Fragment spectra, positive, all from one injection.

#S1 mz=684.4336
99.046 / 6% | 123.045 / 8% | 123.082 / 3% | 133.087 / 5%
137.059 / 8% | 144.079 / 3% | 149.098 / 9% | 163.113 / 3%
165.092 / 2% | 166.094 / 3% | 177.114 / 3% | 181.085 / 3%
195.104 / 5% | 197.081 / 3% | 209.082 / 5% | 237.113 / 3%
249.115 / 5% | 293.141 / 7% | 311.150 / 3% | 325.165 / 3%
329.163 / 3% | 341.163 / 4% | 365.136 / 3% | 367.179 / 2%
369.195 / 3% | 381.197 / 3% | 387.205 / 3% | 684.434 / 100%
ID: Fragments with one fitting formula: 99.046 C5H7O2+. Ranked ion formulas (unconfirmed): C43H58NO6+ 0.10. Retention 9.9 min.

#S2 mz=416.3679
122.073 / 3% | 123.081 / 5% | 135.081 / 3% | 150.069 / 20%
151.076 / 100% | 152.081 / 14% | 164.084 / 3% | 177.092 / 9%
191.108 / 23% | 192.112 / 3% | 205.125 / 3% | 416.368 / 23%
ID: Ranked ion formulas (unconfirmed): C24H51NO2P+ 0.31. Retention 10.2 min.

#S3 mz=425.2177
95.087 / 8% C7H11+ | 109.101 / 8% C8H13+ | 121.065 / 5% | 123.042 / 10% C5H8NaO2+
123.081 / 9% C8H11O+ | 135.080 / 9% | 137.097 / 9% C9H13O+ | 149.097 / 12% C10H13O+
149.134 / 5% C11H17+ | 151.077 / 6% C9H11O2+ | 163.113 / 13% C11H15O+ | 165.092 / 100% C10H13O2+
169.088 / 5% C9H13O3+ | 175.113 / 7% C12H15O+ | 177.093 / 21% C11H13O2+ | 179.105 / 12%
181.085 / 5% | 187.112 / 5% | 191.108 / 14% C12H15O2+ | 193.085 / 9% C9H14NaO3+
195.100 / 5% C9H16NaO3+ | 205.123 / 13% | 219.140 / 8% C14H19O2+ | 223.096 / 6%
233.156 / 6% C15H21O2+ (loss of C5H13NaO6) | 237.111 / 10% | 289.219 / 5% | 423.235 / 6%
ID: Tentative composition C20H34NaO8+. This spectrum alone may not be enough to confirm it. Confidence 0.64. Retention 10.3 min.

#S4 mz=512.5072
95.086 / 6% C7H11+ | 97.065 / 3% | 109.102 / 6% C8H13+ | 123.044 / 7%
123.082 / 4% | 165.054 / 3% | 179.106 / 3% | 209.079 / 3%
226.256 / 4% | 228.235 / 4% | 236.239 / 24% C16H30N+ | 237.110 / 4%
237.240 / 4% | 238.255 / 40% C16H32N+ | 239.259 / 8% | 254.247 / 3%
256.265 / 100% C16H34NO+ | 257.269 / 20% | 264.273 / 6% C18H34N+ | 266.288 / 3%
274.276 / 8% C16H36NO2+ | 275.278 / 3% | 284.298 / 5% C18H38NO+ | 476.487 / 11% C32H62NO+ (loss of 2 H2O)
477.489 / 4% | 494.498 / 75% C32H64NO2+ (loss of H2O) | 495.498 / 30% | 496.504 / 5%
ID: Ion C32H66NO3+, likely [M+H]+ of C32H65NO3; structure open. Confidence 0.97. Retention 10.3 min.

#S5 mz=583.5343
95.087 / 19% C7H11+ | 97.066 / 12% C6H9O+ | 97.103 / 14% C7H13+ | 109.102 / 19% C8H13+
111.082 / 11% C7H11O+ | 111.118 / 13% C8H15+ | 121.102 / 15% C9H13+ | 123.043 / 13% C7H7O2+
125.097 / 12% C8H13O+ | 135.118 / 23% C10H15+ | 139.114 / 15% C9H15O+ | 149.133 / 18% C11H17+
153.130 / 11% C10H17O+ | 163.149 / 14% C12H19+ | 167.145 / 12% C11H19O+ | 177.165 / 11% C13H21+
181.085 / 10% C10H13O3+ | 181.161 / 14% C12H21O+ | 191.179 / 12% C14H23+ | 247.243 / 65% C18H31+
248.247 / 16% | 265.255 / 100% C18H33O+ | 266.258 / 19% | 282.279 / 10%
283.265 / 30% C18H35O2+ | 304.267 / 22% | 529.497 / 11% C36H65O2+ (loss of 3 H2O) | 581.478 / 86%
ID: Tentatively 2-(12-hydroxyoctadecanoyloxy)octadecanoic acid, CCCCCCCCCCCCCCCCC(OC(=O)CCCCCCCCCCC(O)CCCCCC)C(=O)O or a related isomer (C36H70O5, [M+H]+). Confidence 0.51. Retention 10.4 min.
Candidates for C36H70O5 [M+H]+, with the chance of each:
12-(12-hydroxyoctadecanoyloxy)octadecanoic acid, CCCCCCC(O)CCCCCCCCCCC(=O)OC(CCCCCC)CCCCCCCCCCC(=O)O (0.25)
2-(12-hydroxyoctadecanoyloxy)octadecanoic acid, CCCCCCCCCCCCCCCCC(OC(=O)CCCCCCCCCCC(O)CCCCCC)C(=O)O (0.13)
12-(7-hydroxyoctadecanoyloxy)octadecanoic acid, CCCCCCCCCCCC(O)CCCCCC(=O)OC(CCCCCC)CCCCCCCCCCC(=O)O (0.05)
2-(18-hydroxyoctadecanoyloxy)octadecanoic acid, CCCCCCCCCCCCCCCCC(OC(=O)CCCCCCCCCCCCCCCCCO)C(=O)O (0.05)
12-hydroxyoctadecanoyl 12-hydroxyoctadecanoate, CCCCCCC(O)CCCCCCCCCCC(=O)OC(=O)CCCCCCCCCCC(O)CCCCCC (0.04)
something else (0.48)

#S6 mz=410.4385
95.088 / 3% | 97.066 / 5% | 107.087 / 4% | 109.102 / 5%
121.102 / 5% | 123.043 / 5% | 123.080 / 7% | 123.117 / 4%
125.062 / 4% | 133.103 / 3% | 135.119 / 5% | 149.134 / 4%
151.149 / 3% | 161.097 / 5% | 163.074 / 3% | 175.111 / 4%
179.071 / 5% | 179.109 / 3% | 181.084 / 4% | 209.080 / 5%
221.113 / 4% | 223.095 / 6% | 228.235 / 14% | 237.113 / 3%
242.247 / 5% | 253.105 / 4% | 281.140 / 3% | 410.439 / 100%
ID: Fragments with one fitting formula: 135.119 C10H15+, 107.087 C8H11+, 95.088 C7H11+. Retention 10.5 min.

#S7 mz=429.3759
95.088 / 3% | 109.102 / 2% | 123.043 / 3% | 135.082 / 6% C9H11O+
136.089 / 3% | 137.097 / 6% C9H13O+ | 139.077 / 3% | 149.097 / 10% C10H13O+
159.118 / 4% | 163.113 / 10% C11H15O+ | 164.085 / 11% | 165.092 / 100% C10H13O2+
166.096 / 12% | 173.133 / 3% | 175.113 / 5% C12H15O+ | 177.092 / 13% C11H13O2+
177.129 / 3% | 179.107 / 2% | 187.113 / 2% | 189.128 / 3%
191.108 / 10% C12H15O2+ | 201.128 / 2% | 205.123 / 10% C13H17O2+ | 206.127 / 3%
209.080 / 3% | 215.145 / 3% | 219.139 / 6% C14H19O2+ | 429.375 / 7% C29H49O2+ precursor
ID: Ion C29H49O2+, likely [M+H]+ of C29H48O2; structure open. Likely class: Prenol lipids. Confidence 0.74. Retention 10.6 min.
Candidates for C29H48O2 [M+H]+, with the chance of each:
C=C(C)CCCC(C)CCCC(C)CCCC1(C)CCc2c(C)c(O)c(C)c(C)c2O1 (0.30)
C=C(C)C(CCC(C)CCCC(C)C)CCC1(C)CCc2c(C)c(O)c(C)c(C)c2O1 (0.03)
something else (0.67)

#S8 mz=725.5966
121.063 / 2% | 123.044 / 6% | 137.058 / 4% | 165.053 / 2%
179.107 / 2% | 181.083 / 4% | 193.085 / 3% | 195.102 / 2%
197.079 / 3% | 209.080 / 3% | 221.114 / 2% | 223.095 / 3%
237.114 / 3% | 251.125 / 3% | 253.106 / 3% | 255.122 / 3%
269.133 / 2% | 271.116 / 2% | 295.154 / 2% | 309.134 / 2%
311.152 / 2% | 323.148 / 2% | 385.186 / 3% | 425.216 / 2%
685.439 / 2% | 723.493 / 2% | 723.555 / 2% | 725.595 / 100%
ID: Ranked ion formulas (unconfirmed): C41H82NaO8+ 0.10. Retention 11.4 min.

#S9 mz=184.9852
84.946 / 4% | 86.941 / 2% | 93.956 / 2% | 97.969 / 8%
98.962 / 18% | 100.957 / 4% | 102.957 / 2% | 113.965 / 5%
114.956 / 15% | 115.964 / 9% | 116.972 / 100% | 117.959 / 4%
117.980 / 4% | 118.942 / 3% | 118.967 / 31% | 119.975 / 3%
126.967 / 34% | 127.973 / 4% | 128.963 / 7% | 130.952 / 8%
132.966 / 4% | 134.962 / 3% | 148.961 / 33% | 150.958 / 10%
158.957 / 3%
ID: Reads as inorganic or metal-containing ion. Confidence 0.80. Retention 12.2 min.

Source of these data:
Species: Homo sapiens
Acquired on: maXis
Study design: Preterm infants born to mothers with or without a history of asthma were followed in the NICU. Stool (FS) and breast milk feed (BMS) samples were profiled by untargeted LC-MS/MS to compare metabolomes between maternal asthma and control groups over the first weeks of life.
This injection: method: C18 RP-UHPLC, positive mode, Bruker maXis; clinical group: preterm infant; material: milk feed
Title: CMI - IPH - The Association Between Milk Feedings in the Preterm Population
